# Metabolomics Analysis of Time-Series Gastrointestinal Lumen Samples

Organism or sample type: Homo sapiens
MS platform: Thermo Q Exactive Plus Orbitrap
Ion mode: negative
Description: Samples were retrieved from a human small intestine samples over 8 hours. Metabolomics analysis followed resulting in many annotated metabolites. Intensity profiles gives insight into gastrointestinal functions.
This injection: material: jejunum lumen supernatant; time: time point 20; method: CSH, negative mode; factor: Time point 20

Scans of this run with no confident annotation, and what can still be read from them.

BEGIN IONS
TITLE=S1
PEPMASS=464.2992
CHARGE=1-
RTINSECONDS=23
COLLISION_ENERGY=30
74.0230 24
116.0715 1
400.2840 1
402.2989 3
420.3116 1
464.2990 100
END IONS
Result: Main product ions: 402.2989 C25H40NO3-, 116.0715 C5H10NO2-. Ion formula C26H42NO6-; adduct and structure open.

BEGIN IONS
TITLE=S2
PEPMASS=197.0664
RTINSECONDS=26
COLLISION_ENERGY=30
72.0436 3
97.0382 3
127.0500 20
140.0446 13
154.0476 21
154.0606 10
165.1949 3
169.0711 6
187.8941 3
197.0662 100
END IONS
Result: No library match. No formula scored well. Precursor loses CO to 169.0711.

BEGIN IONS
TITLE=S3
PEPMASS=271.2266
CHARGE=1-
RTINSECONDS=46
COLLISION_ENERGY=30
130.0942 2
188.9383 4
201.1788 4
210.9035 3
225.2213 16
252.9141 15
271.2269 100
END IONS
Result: Ion formula C16H31O3-; adduct and structure open.

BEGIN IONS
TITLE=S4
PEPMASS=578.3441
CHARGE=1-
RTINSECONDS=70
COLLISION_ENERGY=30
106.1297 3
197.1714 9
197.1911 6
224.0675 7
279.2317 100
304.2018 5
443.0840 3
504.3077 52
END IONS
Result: Probably LPC 18:2, C26H50NO7P, as [M+CH3COO]-.

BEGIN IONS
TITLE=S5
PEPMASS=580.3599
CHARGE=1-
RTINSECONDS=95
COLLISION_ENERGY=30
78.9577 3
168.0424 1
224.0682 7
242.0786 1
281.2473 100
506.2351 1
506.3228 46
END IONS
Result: Tentatively the lipid LPC 18:1 (C26H52NO7P, [M+CH3COO]-).

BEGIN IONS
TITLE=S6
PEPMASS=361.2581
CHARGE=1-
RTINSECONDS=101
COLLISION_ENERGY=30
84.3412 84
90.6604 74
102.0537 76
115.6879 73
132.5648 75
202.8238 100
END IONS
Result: Tentative composition C19H37O6-. A better scan would help confirm this. Some main peaks are unassigned, so the spectrum may be mixed.

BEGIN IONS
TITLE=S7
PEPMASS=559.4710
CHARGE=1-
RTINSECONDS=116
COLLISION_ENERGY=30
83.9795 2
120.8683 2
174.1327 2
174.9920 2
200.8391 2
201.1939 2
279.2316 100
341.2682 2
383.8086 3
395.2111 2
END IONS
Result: Ion formula C36H63O4-; adduct and structure open. A better scan would help confirm this.

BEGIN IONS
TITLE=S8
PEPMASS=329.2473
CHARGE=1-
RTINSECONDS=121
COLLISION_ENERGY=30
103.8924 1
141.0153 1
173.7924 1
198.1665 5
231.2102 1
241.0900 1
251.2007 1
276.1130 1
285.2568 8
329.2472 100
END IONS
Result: Likely formula C22H34O2 ([M-H]-, ion C22H33O2-). Likely class: Fatty Acyls. A better scan would help confirm this.

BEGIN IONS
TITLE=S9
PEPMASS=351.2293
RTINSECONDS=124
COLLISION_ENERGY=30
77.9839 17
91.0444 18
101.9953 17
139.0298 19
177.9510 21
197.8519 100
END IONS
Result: Tentative composition C22H32NaO2-. Another ion of the same compound would help confirm this. Some main peaks are unassigned, so the spectrum may be mixed.

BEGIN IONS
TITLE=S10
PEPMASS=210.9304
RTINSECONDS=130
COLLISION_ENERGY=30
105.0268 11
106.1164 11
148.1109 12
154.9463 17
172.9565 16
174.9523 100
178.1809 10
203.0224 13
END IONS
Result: Likely inorganic or metal-containing ion.

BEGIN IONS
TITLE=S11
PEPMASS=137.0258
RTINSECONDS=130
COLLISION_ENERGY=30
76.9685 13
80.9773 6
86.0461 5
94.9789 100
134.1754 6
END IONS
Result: Likely inorganic or metal-containing ion.

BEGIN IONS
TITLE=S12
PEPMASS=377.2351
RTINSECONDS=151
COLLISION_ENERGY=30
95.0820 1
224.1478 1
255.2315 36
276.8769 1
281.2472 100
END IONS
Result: Tentative composition C22H33O5-.

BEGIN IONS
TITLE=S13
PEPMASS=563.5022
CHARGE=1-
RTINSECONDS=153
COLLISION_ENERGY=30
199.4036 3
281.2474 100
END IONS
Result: Ion formula C36H67O4-; adduct and structure open. Another ion of the same compound would help confirm this.

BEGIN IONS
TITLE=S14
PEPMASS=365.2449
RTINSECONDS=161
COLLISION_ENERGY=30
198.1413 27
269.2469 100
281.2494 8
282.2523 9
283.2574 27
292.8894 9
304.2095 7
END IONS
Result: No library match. Candidate ion formulas, none certain: C20H33N2O4- (score 0.14, explains 48%).

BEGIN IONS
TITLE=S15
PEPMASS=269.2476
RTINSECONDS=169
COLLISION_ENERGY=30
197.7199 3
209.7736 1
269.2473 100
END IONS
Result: Tentative composition C17H33O2-. A better scan would help confirm this.
